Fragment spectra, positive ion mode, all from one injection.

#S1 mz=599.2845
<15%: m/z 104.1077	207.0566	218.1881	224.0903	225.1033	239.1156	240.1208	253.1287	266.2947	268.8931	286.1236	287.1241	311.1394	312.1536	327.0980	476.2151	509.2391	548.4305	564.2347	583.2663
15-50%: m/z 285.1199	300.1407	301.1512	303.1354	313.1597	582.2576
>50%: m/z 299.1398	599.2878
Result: Tentative composition C34H39N4O6+. A better scan would help confirm this. (p = 0.86). Elutes at 5.8 min.
Chance of each structure for C34H38N4O6 [M+H]+: CN1CCC23c4c5ccc(O)c4OC2C(=NN=C2CCC4(O)C6Cc7ccc(O)c8c7C4(CCN6C)C2O8)CCC3(O)C1C5, p=0.06; C=CC1=C(C)C(=O)NC1=Cc1[nH]c(C(C)c2[nH]c(C=C3NC(=O)C(C)=C3C=C)c(C)c2CCC(=O)O)c(CCC(=O)O)c1C, p=0.05; C=CC1=C(C)C(=O)NC1=Cc1[nH]c(Cc2[nH]c(C=C3NC(=O)C(C)=C3C=C)c(C)c2CCC(=O)OC)c(CCC(=O)O)c1C, p=0.03; C=CC1=C(C)C(=Cc2[nH]c(Cc3[nH]c(C=C4NC(=O)C(C)=C4C=C)c(C)c3CCC(=O)O)c(CCC(=O)OC)c2C)NC1=O, p=0.03; something else, p=0.83
Fragment ions: 104.1077 C5H14NO+; 224.0903 C11H14NO4+; 240.1208 C10H16N4O3+•; 253.1287 C11H17N4O3+; 285.1199 C13H19NO6+•; 299.1398 C20H17N3+•; 301.1512 C14H23NO6+•; 303.1354 C19H17N3O+•; 312.1536 C14H22N3O5+; 327.0980 C20H13N3O2+•; 476.2151 C27H30N3O5+; 509.2391 C27H33N4O6+; 582.2576 C34H36N3O6+; 583.2663 C34H37N3O6+•; 599.2878 C34H39N4O6+ (precursor)

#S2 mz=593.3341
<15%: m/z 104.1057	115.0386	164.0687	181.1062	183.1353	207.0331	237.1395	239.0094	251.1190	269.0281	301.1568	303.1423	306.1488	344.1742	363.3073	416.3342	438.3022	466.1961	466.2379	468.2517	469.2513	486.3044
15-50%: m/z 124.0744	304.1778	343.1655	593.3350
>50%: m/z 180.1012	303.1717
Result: C33H45N4O6+; most likely C33H44N4O6 as [M+H]+. No structure assigned. Class: Tetrapyrroles and derivatives. (p = 0.89). Elutes at 6.2 min.
Chance of each structure for C33H44N4O6 [M+H]+: Urobilinogen, CCC1=C(C)C(Cc2[nH]c(Cc3[nH]c(CC4NC(=O)C(C)=C4CC)c(C)c3CCC(=O)O)c(CCC(=O)O)c2C)NC1=O, p=0.47; something else, p=0.53
Fragment ions: 115.0386 C5H7O3+; 180.1012 C10H14NO2+; 301.1568 C22H21O+; 303.1423 C12H21N3O6+•; 303.1717 C20H21N3+•; 306.1488 C20H20NO2+; 343.1655 C19H23N2O4+; 344.1742 C22H22N3O+; 466.1961 C25H28N3O6+; 466.2379 C31H32NO3+; 468.2517 C31H34NO3+; 593.3350 C33H45N4O6+ (precursor)

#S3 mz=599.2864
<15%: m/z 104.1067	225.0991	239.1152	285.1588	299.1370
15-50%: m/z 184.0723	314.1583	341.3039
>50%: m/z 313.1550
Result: Composition C34H39N4O6+; not identified further. Elutes at 8.4 min.

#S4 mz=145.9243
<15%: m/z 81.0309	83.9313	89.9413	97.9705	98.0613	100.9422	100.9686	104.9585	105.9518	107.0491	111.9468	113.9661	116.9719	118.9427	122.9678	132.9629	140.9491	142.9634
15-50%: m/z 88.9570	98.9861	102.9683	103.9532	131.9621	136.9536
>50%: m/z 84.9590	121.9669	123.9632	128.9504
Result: Reads as inorganic or metal-containing ion. (p = 0.65). Elutes at 15.0 min.

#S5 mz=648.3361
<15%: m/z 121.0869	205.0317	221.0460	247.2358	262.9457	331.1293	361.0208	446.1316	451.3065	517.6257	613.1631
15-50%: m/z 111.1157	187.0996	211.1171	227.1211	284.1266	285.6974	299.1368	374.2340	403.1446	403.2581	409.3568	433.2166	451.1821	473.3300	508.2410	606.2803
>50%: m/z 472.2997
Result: Tentative composition C32H51NNaO11+. A better scan would help confirm this. Elutes at 5.5 min.

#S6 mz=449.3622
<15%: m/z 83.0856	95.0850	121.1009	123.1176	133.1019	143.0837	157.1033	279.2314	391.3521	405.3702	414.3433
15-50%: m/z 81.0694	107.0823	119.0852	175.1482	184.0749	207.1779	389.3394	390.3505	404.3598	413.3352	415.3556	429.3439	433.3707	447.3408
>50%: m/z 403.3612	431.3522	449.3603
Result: Precursor loses C2H4O2 to 389.3394. Low-mass fragments fit 121.1009 C9H13+, 119.0852 C9H11+, 95.0850 C7H11+, 83.0856 C6H11+, 81.0694 C6H9+. Elutes at 11.0 min.

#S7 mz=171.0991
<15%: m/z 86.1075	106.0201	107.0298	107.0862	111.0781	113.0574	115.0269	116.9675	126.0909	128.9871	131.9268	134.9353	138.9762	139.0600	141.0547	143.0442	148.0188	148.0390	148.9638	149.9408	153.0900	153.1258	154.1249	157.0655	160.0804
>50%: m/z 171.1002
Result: Precursor loses C2H4O2 to 111.0781. Low-mass fragments fit 126.0909 C7H12NO+. Elutes at 4.9 min.

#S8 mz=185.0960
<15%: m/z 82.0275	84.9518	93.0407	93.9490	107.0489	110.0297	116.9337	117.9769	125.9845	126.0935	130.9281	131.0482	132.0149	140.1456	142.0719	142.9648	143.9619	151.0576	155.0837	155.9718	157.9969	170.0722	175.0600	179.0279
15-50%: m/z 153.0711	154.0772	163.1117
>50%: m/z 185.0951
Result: Tentative composition C13H13O+. Elutes at 4.6 min.

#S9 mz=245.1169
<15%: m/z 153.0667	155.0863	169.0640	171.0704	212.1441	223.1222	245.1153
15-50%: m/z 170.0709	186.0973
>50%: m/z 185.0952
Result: Precursor loses C2H4O2 to 185.0952. Low-mass fragments fit 170.0709 C10H8N3+. Candidate ion formulas, none certain: C15H17O3+, score 0.11. Elutes at 7.0 min.

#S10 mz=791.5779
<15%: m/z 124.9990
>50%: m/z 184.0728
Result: Likely the lipid PC O-38:7 (C46H80NO7P, [M+H]+). What was isolated is the M+1 isotope of that ion. (p = 0.73). Elutes at 14.5 min.

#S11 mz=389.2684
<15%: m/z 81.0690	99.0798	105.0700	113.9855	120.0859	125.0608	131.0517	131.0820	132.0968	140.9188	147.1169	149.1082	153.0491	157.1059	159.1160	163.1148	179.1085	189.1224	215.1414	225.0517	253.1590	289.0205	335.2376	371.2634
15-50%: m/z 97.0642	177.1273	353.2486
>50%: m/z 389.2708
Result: Low-mass fragments fit 159.1160 C12H15+, 147.1169 C11H15+, 105.0700 C8H9+, 99.0798 C6H11O+, 97.0642 C6H9O+, 81.0690 C6H9+. Elutes at 6.4 min.

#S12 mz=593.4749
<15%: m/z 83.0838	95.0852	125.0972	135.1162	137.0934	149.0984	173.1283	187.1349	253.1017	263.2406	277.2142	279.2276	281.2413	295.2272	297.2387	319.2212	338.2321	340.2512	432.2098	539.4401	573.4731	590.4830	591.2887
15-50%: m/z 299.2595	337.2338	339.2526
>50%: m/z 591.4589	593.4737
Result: Tentative composition C36H65O6+. A better scan would help confirm this. Elutes at 12.4 min.

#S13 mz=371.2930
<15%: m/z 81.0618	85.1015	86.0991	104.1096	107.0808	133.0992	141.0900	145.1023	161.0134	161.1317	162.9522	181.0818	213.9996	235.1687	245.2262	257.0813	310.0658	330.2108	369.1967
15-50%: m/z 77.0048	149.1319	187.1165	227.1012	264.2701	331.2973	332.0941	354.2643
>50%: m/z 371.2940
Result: Tentative composition C25H39O2+. A better scan would help confirm this. Much of the strong signal is not assigned to this ion. Elutes at 8.4 min.

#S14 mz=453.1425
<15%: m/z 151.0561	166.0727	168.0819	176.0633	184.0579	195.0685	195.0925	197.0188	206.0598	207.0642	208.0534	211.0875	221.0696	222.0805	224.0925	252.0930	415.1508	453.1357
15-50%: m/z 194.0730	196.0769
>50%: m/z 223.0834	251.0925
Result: Tentatively CCCCc1nc(Cl)c(C(=O)O)n1Cc1ccc(-c2ccc(O)cc2-c2nn[nH]n2)cc1 or a related isomer (C22H21ClN6O3, [M+H]+). Class: Benzene and substituted derivatives. (p = 0.52). Elutes at 5.3 min.
Chance of each structure for C22H21ClN6O3 [M+H]+: CCCCc1nc(Cl)c(C(=O)O)n1Cc1ccc(-c2ccccc2-c2nn[nH]n2)c(O)c1 (in silico), p=0.09; CCCCc1nc(Cl)c(C(=O)O)n1Cc1ccc(-c2ccc(O)cc2-c2nn[nH]n2)cc1, p=0.08; CCCCc1nc(Cl)c(C(=O)O)n1Cc1ccc(-c2cc(O)ccc2-c2nn[nH]n2)cc1 (in silico), p=0.04; something else, p=0.79
Fragment ions: 194.0730 C11H13ClN+; 195.0685 C10H12ClN2+; 195.0925 C12H16Cl+; 206.0598 C14H8NO+; 207.0642 C6H12ClN4O2+; 211.0875 C12H16ClO+; 221.0696 C14H9N2O+; 224.0925 C12H10N5+; 251.0925 C14H11N4O+

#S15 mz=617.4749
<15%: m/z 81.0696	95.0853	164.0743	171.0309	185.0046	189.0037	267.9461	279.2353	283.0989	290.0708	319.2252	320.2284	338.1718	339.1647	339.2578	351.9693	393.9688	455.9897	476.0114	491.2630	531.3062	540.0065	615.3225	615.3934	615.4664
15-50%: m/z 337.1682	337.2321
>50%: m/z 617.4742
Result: Tentative composition C36H66NaO6+. This ion alone may not settle the call. Elutes at 12.5 min.

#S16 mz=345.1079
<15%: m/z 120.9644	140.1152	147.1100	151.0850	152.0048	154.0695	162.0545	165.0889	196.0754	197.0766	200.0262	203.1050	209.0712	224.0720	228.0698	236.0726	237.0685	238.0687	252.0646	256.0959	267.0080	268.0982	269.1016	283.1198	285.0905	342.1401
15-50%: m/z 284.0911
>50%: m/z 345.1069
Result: C17H17N2O6+; most likely C17H16N2O6 as [M+H]+. No structure assigned. Elutes at 5.6 min.

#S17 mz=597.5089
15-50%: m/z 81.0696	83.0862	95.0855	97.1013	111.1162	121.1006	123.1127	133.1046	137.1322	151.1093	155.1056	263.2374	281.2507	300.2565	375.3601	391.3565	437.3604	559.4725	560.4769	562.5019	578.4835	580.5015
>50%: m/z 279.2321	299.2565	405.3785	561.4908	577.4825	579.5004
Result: Tentative composition C36H69O6+. Elutes at 11.8 min.

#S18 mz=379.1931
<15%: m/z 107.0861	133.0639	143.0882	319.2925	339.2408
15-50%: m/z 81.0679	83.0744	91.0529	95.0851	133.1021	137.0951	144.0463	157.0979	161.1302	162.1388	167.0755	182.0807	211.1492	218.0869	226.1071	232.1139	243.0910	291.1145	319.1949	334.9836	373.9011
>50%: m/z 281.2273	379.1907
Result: Low-mass fragments fit 95.0851 C7H11+. Elutes at 4.7 min.

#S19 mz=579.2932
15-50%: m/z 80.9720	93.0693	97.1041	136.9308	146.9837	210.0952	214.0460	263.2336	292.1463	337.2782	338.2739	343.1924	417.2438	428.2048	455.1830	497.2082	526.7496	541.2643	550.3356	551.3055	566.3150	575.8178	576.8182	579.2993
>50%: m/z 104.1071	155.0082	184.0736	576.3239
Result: Low-mass fragments fit 104.1071 C5H14NO+, 93.0693 C7H9+. Commonly read as 104.1071 (choline), though other structures fit. Elutes at 7.5 min.

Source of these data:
Species: Homo sapiens
Instrument: maXis 4G
Preparation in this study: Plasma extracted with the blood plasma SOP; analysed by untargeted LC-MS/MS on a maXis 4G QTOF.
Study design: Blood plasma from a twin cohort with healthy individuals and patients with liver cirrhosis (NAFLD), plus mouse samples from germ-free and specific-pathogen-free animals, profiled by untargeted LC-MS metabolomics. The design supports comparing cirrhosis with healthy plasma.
Material: blood plasma
Clinical group: healthy
Data set: Nobel twin study blood plasma
